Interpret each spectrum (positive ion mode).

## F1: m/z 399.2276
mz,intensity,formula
81.070,4,C6H9+
95.086,4,C7H11+
107.049,31,C7H7O+
107.086,4,C8H11+
108.081,13,C7H10N+
109.101,4,
121.101,3,
126.091,3,
145.101,3,
150.091,13,C9H12NO+
159.117,5,C12H15+
168.102,100,C9H14NO2+
171.116,3,
199.148,3,
274.144,13,C16H20NO3+
275.175,12,
293.185,35,
381.317,4,
ID: Ion C23H31N2O4+, likely [M+H]+ of C23H30N2O4; structure open. (p = 0.82). Eluted at 259 s.

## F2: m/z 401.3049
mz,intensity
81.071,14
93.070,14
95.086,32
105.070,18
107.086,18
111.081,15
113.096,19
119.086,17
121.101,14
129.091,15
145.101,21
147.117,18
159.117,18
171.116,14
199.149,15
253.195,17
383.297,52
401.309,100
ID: Small ions: 159.117 C12H15+, 147.117 C11H15+, 145.101 C11H13+, 129.091 C7H13O2+, 121.101 C9H13+, 119.086 C9H11+, 113.096 C7H13O+, 111.081 C7H11O+, 107.086 C8H11+, 105.070 C8H9+, 95.086 C7H11+, 93.070 C7H9+, 81.071 C6H9+. Formula: undetermined. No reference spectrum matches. Eluted at 262 s.

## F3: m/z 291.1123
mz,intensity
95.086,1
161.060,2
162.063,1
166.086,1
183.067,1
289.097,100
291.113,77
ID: Candidate ion formulas, none certain: C18H15N2O2+ 0.67; C10H19N4O4S+ 0.13. Top candidate: [M+H]+ of C18H14N2O2. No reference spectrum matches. Eluted at 262 s.

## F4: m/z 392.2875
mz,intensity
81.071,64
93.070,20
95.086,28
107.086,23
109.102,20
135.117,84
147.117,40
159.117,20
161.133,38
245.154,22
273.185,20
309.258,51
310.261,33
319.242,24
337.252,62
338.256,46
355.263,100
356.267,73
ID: Likely 12-Ketolithocholic acid, CC(CCC(=O)O)C1CCC2C3CCC4CC(O)CCC4(C)C3CC(=O)C12C or a close isomer (C24H38O4, [M+H]+). Class: Steroids and steroid derivatives. What was isolated is the M+1 isotope of that ion. (p = 0.78). Eluted at 262 s.

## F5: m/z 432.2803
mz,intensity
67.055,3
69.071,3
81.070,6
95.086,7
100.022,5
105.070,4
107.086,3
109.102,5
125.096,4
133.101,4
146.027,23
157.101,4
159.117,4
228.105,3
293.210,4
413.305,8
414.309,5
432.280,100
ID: Ion formula probably C24H40NaO5+. What was isolated is the M+1 isotope of that ion. (p = 0.51). Eluted at 263 s.

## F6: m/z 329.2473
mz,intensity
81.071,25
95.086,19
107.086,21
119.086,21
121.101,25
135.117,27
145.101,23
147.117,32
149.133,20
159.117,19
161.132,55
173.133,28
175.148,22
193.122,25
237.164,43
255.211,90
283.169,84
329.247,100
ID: Small ions: 173.133 C13H17+, 161.132 C12H17+, 159.117 C12H15+, 149.133 C11H17+, 147.117 C11H15+, 145.101 C11H13+, 135.117 C10H15+, 121.101 C9H13+, 119.086 C9H11+, 107.086 C8H11+, 95.086 C7H11+, 81.071 C6H9+. Formula: undetermined. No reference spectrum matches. Eluted at 263 s.

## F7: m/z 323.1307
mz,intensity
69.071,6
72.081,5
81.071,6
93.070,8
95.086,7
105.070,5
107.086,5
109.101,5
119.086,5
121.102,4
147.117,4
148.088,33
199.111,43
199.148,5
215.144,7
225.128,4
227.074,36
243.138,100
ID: Candidate ion formulas, none certain: C17H23O4S+ 0.71. If C17H23O4S+: fragments: 243.138 C16H19O2+, 227.074 C11H15O3S+, 225.128 C16H17O+, 215.144 C15H19O+, 199.148 C15H19+, 199.111 C14H15O+, 147.117 C11H15+, 121.102 C9H13+, 119.086 C9H11+, 109.101 C8H13+, 107.086 C8H11+, 105.070 C8H9+, 95.086 C7H11+, 93.070 C7H9+, 81.071 C6H9+, 69.071 C5H9+. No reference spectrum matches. Eluted at 265 s.

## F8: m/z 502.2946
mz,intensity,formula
60.084,3,
95.086,5,C7H11+
103.867,4,
107.086,6,C8H11+
110.866,4,
116.894,4,
133.101,7,C10H13+
159.117,6,C12H15+
205.074,4,C11H11NO3+•
320.926,4,
340.697,5,
502.295,100,C32H40NO4+ precursor
ID: Ion formula probably C32H40NO4+. (p = 0.65). Eluted at 267 s.

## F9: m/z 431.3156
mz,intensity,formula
81.071,25,C6H9+
93.070,20,C7H9+
95.086,37,C7H11+
101.060,19,C5H9O2+
107.086,35,C8H11+
109.101,29,C8H13+
113.096,22,C7H13O+
119.086,22,C9H11+
121.101,31,C9H13+
133.101,33,C10H13+
145.101,28,C11H13+
147.117,35,C11H15+
159.117,25,C12H15+
161.133,36,C12H17+
199.148,24,C15H19+
395.296,23,C27H39O2+ loss of 2 H2O
413.309,100,
431.317,26,C27H43O4+ precursor
ID: Ion formula C27H43O4+; adduct and structure open. (p = 1.00). Eluted at 267 s.

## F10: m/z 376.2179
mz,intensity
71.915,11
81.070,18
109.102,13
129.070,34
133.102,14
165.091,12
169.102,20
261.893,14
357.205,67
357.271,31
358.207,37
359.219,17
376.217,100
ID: Ion formula probably C20H32NaO5+. What was isolated is the M+1 isotope of that ion. (p = 0.66). Eluted at 268 s.

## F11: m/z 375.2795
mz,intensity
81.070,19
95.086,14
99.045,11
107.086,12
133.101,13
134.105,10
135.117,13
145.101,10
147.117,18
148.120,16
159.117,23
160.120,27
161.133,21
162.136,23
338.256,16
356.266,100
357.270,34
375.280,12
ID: Small ions: 161.133 C12H17+, 159.117 C12H15+, 147.117 C11H15+, 145.101 C11H13+, 135.117 C10H15+, 133.101 C10H13+, 107.086 C8H11+, 99.045 C5H7O2+, 95.086 C7H11+, 81.070 C6H9+. Formula: undetermined. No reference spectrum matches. Eluted at 270 s.

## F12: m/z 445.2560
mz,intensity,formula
69.071,6,C5H9+
81.070,6,C6H9+
95.086,15,C7H11+
105.070,7,C8H9+
107.086,9,C8H11+
109.101,8,C8H13+
121.101,5,C9H13+
131.085,5,C10H11+
133.101,7,C10H13+
145.101,7,C11H13+
157.101,8,C12H13+
159.117,6,C12H15+
285.186,16,C19H25O2+
381.279,11,
409.268,6,
427.244,13,
427.328,7,
445.254,100,C24H38NaO6+ precursor
ID: Ion C24H38NaO6+, likely [M+Na]+ of C24H38O6; structure open. (p = 0.75). Eluted at 270 s.

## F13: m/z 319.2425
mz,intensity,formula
81.070,7,C6H9+
95.086,6,C7H11+
107.086,8,C8H11+
109.101,9,C8H13+
121.101,7,C9H13+
131.086,5,C10H11+
155.085,5,C12H11+
157.101,5,C12H13+
159.117,12,C12H15+
185.132,5,C14H17+
195.117,5,C15H15+
209.133,16,C16H17+
211.148,10,C16H19+
223.148,18,C17H19+ loss of C7H12
237.163,8,
263.179,14,C20H23+ loss of C4H8
273.221,7,
319.243,100,C24H31+ precursor
ID: Ion formula probably C24H31+. A better scan would help confirm this. (p = 0.69). Eluted at 271 s.

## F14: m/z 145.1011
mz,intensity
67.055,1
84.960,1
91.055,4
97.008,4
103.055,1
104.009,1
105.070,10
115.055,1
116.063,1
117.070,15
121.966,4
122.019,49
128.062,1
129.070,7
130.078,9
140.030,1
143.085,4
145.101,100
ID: Ion formula C11H13+; adduct and structure open. Eluted at 271 s.

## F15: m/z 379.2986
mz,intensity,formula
81.070,15,C6H9+
95.086,14,C7H11+
105.070,9,C8H9+
107.086,11,C8H11+
109.102,27,C8H13+
119.086,10,C9H11+
139.050,43,
145.101,11,C11H13+
157.101,9,C12H13+
159.117,18,C12H15+
171.117,10,C13H15+
197.132,12,C15H17+
211.148,13,C16H19+
225.163,10,C17H21+
253.194,17,
297.221,10,C21H29O+ loss of C6H10
361.288,15,
379.299,100,C27H39O+ precursor
ID: Ion formula C27H39O+; adduct and structure open. Class: Steroids and steroid derivatives. (p = 1.00). Eluted at 272 s.

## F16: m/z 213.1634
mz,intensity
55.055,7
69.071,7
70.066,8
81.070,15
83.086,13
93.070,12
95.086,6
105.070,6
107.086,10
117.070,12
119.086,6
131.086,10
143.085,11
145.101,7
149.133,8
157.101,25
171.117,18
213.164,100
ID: Losses from the precursor: C3H6 to 171.117, C4H8 to 157.101, C5H8 to 145.101. Small ions: 171.117 C13H15+, 157.101 C12H13+, 149.133 C11H17+, 143.085 C11H11+, 131.086 C10H11+, 119.086 C9H11+, 117.070 C9H9+, 107.086 C8H11+, 105.070 C8H9+, 95.086 C7H11+, 93.070 C7H9+, 83.086 C6H11+, 81.070 C6H9+, 69.071 C5H9+. Formula: undetermined. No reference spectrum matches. Eluted at 272 s.

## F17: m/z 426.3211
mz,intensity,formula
81.071,9,C6H9+
95.086,11,C7H11+
109.101,9,C8H13+
119.086,10,C9H11+
121.101,10,C9H13+
133.101,8,C10H13+
135.117,9,C10H15+
145.102,11,C11H13+
147.117,13,C11H15+
159.117,25,C12H15+
161.133,16,C12H17+
173.133,9,C13H17+
185.132,7,C14H17+
199.148,7,C15H19+
337.252,32,C24H33O+ loss of H11NO4
355.263,100,C24H35O2+ loss of H9NO3
356.267,13,
373.274,35,C24H37O3+ loss of 2 H2O + NH3
ID: Likely Muricholic acid, CC(CCC(=O)O)C1CCC2C3C(O)C(O)C4CC(O)CCC4(C)C3CCC12C (C24H40O5, [M+NH4]+). Class: Steroids and steroid derivatives. (p = 0.73). Eluted at 273 s.
Possible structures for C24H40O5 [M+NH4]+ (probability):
73% Muricholic acid, CC(CCC(=O)O)C1CCC2C3C(O)C(O)C4CC(O)CCC4(C)C3CCC12C
5% CC(CCC(=O)O)C1CCC2C3C(O)CC4CC(O)CCC4(C)C3C(O)CC12C
22% other

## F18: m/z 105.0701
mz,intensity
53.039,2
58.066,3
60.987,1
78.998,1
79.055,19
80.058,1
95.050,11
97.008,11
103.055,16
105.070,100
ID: Ion formula C8H9+; adduct and structure open. May be an in-source fragment. Eluted at 275 s.

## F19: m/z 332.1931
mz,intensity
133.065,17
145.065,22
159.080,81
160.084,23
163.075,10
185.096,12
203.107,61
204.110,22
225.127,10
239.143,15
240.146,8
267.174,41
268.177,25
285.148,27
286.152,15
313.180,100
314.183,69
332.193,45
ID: Tentatively 15-Hydroxy-7-oxodehydroabietic acid, CC(C)(O)c1ccc2c(c1)C(=O)CC1C(C)(C(=O)O)CCCC21C or a related isomer (C20H26O4, [M+H]+). Class: Prenol lipids. What was isolated is the M+1 isotope of that ion. (p = 0.66). Eluted at 276 s.

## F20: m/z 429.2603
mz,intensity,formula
75.027,3,
81.070,3,C6H9+
95.086,4,C7H11+
107.086,3,C8H11+
109.101,3,C8H13+
121.101,3,C9H13+
133.101,2,C10H13+
136.112,11,
145.101,3,C11H13+
159.116,3,
161.132,3,C12H17+
173.132,2,C13H17+
180.102,3,
259.181,5,
303.170,2,
411.242,7,
411.290,4,
429.259,100,C24H38NaO5+ precursor
ID: Ion C24H38NaO5+, likely [M+Na]+ of C24H38O5; structure open. A better scan would help confirm this. (p = 0.78). Eluted at 277 s.
Possible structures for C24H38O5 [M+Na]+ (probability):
12% 3-alpha-7-beta-12-keto, CC(CCC(=O)O)C1CCC2C3C(O)CC4CC(O)CCC4(C)C3CC(=O)C12C
88% other

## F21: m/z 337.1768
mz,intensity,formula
81.071,9,C6H9+
93.070,5,C7H9+
121.101,7,C9H13+
123.081,6,C8H11O+
135.116,5,C10H15+
145.101,6,C11H13+
159.116,11,C12H15+
161.133,5,C12H17+
171.116,6,
173.133,8,C13H17+
185.132,4,C14H17+
199.149,5,C15H19+
209.132,5,
223.149,4,C17H19+
226.169,4,
241.160,4,C17H21O+ loss of C3H5NaO2
319.241,15,
337.176,100,C20H26NaO3+ precursor
ID: Ion C20H26NaO3+, likely [M+Na]+ of C20H26O3; structure open. A better scan would help confirm this. (p = 0.82). Eluted at 277 s.
Possible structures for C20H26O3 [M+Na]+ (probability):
29% 4-Oxoretinoic acid, CC(C=CC1=C(C)C(=O)CCC1(C)C)=CC=CC(C)=CC(=O)O
6% CC1CC(=O)CC2=CCC3C4CCC(=O)C4(C)CCC3C21C=O
65% other

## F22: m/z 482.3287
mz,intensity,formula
75.027,100,C3H7S+
81.071,6,C6H9+
92.053,29,C3H10NS+
107.086,5,C8H11+
133.101,7,C10H13+
147.117,7,C11H15+
159.117,8,C12H15+
174.094,17,C8H16NOS+
199.148,7,C15H19+
211.149,6,C16H19+
213.164,9,C16H21+
225.164,6,C17H21+
319.241,9,
337.252,15,
355.261,6,
428.298,30,C27H42NOS+ loss of 3 H2O
446.307,26,
464.321,5,C27H46NO3S+ loss of H2O
ID: Tentatively CSCCNC(=O)CCC(C)C1CCC2C3C(O)CC4CC(O)CCC4(C)C3CC(O)C12C or a related isomer (C27H47NO4S, [M+H]+). Class: Steroids and steroid derivatives. (p = 0.52). Eluted at 277 s.
Possible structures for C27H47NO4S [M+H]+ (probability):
36% CSCCNC(=O)CCC(C)C1CCC2C3C(O)CC4CC(O)CCC4(C)C3CC(O)C12C
14% CSCCNC(=O)CCC(C)C1CCC2C3C(O)C(O)C4CC(O)CCC4(C)C3CCC12C
3% CSCCNC(=O)CCC(C)C1C(O)CC2C3C(O)CC4CC(O)CCC4(C)C3CCC21C (in silico)
47% other

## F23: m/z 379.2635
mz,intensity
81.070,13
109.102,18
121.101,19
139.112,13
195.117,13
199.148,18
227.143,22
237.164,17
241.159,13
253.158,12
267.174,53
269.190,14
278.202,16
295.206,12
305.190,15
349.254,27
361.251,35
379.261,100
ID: Losses from the precursor: CH2O to 349.254. Small ions: 139.112 C9H15O+, 121.101 C9H13+, 109.102 C8H13+, 81.070 C6H9+. Formula: undetermined. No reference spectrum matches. Eluted at 277 s.

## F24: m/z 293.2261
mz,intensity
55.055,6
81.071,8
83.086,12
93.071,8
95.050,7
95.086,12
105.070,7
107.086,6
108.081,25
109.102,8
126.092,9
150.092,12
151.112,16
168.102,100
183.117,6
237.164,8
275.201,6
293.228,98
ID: Ion formula probably C22H29+. This ion alone may not settle the call. Much of the strong signal is not assigned to this ion. Eluted at 277 s.

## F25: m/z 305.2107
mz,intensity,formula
81.071,13,C6H9+
93.070,11,C7H9+
95.086,21,C7H11+
107.086,17,C8H11+
119.086,10,C9H11+
121.101,18,C9H13+
125.096,11,C8H13O+
126.091,10,
133.101,8,C10H13+
135.117,38,C10H15+
149.133,61,C11H17+
153.091,10,C9H13O2+
159.117,9,C12H15+
180.102,100,
181.105,8,
229.195,46,C17H25+ loss of C2H4O3
241.196,8,C18H25+ loss of CH2O2 + H2O
305.210,37,C19H29O3+ precursor
ID: Ion formula C19H29O3+; adduct and structure open. (p = 1.00). Eluted at 278 s.

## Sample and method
Species: Rattus norvegicus
MS platform: Q Exactive
Run details: latitude and longitude as deposited: 42.06 N, 87.67 W; time: time point 2; material: feces; treatment: prebiotic diet (GOS and polydextrose); extract: methanol-water methanol-water (1:1); strain: Sprague Dawley; method: C18 reverse phase, positive mode, Q Exactive
Data set: ONR Primary - Stool and Plasma
Tags: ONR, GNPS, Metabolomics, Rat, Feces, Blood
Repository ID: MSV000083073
